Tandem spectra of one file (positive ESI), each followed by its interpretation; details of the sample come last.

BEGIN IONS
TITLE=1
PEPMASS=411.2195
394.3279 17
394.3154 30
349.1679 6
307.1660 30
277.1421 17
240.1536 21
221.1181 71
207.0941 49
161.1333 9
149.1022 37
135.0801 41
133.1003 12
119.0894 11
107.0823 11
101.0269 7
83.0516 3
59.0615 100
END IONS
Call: Small ions: 161.1333 C12H17+, 59.0615 C2H7N2+. Retention time: 1.5 min.

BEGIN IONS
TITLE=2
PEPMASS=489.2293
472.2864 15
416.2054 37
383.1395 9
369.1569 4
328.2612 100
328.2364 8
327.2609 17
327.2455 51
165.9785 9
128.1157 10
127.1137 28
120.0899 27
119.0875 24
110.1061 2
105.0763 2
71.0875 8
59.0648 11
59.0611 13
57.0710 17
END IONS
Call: Small ions: 59.0611 C2H7N2+, 57.0710 C4H9+. Retention time: 1.5 min.

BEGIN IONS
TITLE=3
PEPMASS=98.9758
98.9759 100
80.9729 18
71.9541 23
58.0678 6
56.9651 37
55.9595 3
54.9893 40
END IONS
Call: Reads as inorganic or metal-containing ion. (p = 0.80). Retention time: 1.6 min.

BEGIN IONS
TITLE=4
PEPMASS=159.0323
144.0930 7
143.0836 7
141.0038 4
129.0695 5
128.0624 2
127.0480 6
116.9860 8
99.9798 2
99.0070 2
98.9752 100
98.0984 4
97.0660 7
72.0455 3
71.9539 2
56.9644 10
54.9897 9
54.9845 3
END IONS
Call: Reads as inorganic or metal-containing ion. (p = 0.80). Retention time: 1.6 min.

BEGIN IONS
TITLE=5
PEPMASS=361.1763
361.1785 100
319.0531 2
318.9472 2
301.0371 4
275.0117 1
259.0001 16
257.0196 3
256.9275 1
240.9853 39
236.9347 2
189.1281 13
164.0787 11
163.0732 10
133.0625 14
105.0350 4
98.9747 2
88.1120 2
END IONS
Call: Tentative composition C22H26NaO3+. Retention time: 1.6 min.

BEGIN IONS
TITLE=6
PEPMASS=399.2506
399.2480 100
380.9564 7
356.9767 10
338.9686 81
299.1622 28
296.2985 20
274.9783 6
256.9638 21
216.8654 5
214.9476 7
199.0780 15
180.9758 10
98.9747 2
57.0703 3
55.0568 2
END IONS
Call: Tentative composition C18H40O7P+. Retention time: 1.6 min.

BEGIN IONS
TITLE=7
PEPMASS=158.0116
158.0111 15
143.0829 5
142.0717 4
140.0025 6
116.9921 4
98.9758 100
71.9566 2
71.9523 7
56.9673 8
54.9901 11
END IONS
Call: Reads as inorganic or metal-containing ion. (p = 0.80). Retention time: 1.6 min.

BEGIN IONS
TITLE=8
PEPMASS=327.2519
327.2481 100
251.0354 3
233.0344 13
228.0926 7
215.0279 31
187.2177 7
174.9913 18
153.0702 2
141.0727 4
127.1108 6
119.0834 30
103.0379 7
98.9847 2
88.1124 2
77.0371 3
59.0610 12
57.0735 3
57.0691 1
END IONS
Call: Small ions: 88.1124 C5H14N+, 59.0610 C2H7N2+. Retention time: 1.6 min.

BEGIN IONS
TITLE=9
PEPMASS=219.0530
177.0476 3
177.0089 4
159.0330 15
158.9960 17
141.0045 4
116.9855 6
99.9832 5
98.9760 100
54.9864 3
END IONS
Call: Reads as metal adduct ion. (p = 0.60). Retention time: 1.7 min.

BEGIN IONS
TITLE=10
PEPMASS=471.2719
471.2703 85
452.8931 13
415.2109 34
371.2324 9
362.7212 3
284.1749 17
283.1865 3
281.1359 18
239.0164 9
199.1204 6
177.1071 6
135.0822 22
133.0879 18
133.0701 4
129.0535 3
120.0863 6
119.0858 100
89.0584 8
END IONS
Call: Losses from the precursor: C4H8 to 415.2109. Small ions: 119.0858 C9H11+. Retention time: 1.7 min.

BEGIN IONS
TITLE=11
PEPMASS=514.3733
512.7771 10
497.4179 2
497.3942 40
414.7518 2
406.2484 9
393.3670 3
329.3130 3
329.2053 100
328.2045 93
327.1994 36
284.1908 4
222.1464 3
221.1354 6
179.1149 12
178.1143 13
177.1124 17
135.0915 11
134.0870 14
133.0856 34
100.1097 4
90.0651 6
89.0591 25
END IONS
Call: Small ions: 135.0915 C8H11N2+, 89.0591 C4H9O2+. Retention time: 1.7 min.

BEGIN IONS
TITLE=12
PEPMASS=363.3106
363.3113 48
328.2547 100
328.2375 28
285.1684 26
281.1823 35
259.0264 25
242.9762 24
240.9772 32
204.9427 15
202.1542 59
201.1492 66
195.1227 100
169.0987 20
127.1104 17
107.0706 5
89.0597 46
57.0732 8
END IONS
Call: Ion formula C20H43O5+; adduct and structure open. This scan alone may not settle the call. Retention time: 1.7 min.

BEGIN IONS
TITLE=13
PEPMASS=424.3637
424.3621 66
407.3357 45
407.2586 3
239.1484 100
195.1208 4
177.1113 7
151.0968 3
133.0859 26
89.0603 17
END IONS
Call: Tentatively Laureth-5, CCCCCCCCCCCCOCCOCCOCCOCCOCCO or a related isomer (C22H46O6, [M+NH4]+). Likely class: Organooxygen compounds. (p = 0.52). Retention time: 1.7 min.
Candidates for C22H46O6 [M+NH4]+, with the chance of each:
- 52% Laureth-5, CCCCCCCCCCCCOCCOCCOCCOCCOCCO
- 4% CCCCCCCCCCC(C)OCCOCCOCCOCCOCCO
- 44% not listed
Fragment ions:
- 424.3621 = C22H50NO6+ (precursor)
- 407.3357 = C22H47O6+ loss of NH3
- 239.1484 = C10H23O6+

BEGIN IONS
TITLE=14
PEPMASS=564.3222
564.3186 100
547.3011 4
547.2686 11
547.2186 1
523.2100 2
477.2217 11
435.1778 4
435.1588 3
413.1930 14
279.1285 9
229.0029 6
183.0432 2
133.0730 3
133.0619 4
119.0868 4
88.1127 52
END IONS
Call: Small ions: 119.0868 C9H11+, 88.1127 C5H14N+. Retention time: 1.8 min.

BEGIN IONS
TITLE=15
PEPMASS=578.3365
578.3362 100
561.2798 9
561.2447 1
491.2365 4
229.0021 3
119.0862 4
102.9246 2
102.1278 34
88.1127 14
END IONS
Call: Small ions: 119.0862 C9H11+, 102.1278 C6H16N+, 88.1127 C5H14N+. Retention time: 1.8 min.

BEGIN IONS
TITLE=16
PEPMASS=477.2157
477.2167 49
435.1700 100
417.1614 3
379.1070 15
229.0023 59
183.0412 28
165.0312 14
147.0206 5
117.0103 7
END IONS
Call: Tentative composition C22H39O7P2+. Likely class: Benzene and substituted derivatives. (p = 0.74). Retention time: 1.8 min.
Fragment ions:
- 477.2167 = C22H39O7P2+ (precursor)
- 435.1700 = C19H33O7P2+ loss of C3H6
- 379.1070 = C15H25O7P2+ loss of C7H14
- 229.0023 = C5H11O6P2+
- 165.0312 = C5H10O4P+
- 147.0206 = C5H8O3P+

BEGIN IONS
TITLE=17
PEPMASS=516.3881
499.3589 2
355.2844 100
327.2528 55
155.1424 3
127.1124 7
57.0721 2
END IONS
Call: Ranked ion formulas (unconfirmed): C28H54NO7+, score 0.81. Assuming C28H54NO7+: fragment formulas: 355.2844 C21H39O4+, 327.2528 C19H35O4+, 127.1124 C8H15O+. Retention time: 1.8 min.

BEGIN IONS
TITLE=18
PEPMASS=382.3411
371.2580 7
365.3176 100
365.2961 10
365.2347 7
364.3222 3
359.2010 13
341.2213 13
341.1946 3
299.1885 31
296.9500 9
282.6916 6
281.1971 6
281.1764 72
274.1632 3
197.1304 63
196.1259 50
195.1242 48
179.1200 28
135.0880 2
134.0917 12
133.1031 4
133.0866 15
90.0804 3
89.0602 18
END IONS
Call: Small ions: 133.0866 C6H13O3+, 89.0602 C4H9O2+. Retention time: 1.8 min.

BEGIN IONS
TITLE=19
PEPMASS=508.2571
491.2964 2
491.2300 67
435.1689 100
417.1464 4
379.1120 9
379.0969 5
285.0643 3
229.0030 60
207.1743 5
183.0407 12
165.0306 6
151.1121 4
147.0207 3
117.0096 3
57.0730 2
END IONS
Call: Tentative composition C23H44NO7P2+. (p = 0.57). Retention time: 1.8 min.
Fragment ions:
- 491.2300 = C23H41O7P2+ loss of NH3
- 435.1689 = C19H33O7P2+ loss of C4H11N
- 229.0030 = C5H11O6P2+
- 207.1743 = C14H23O+
- 165.0306 = C5H10O4P+

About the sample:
Sample origin: Homo sapiens
Sample metadata: material: vitreous body; clinical group: epiretinal membrane; method: positive mode
Study: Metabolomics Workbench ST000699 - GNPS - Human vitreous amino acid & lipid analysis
Keywords: Metabolomics Workbench, ST000699, MS analysis
Repository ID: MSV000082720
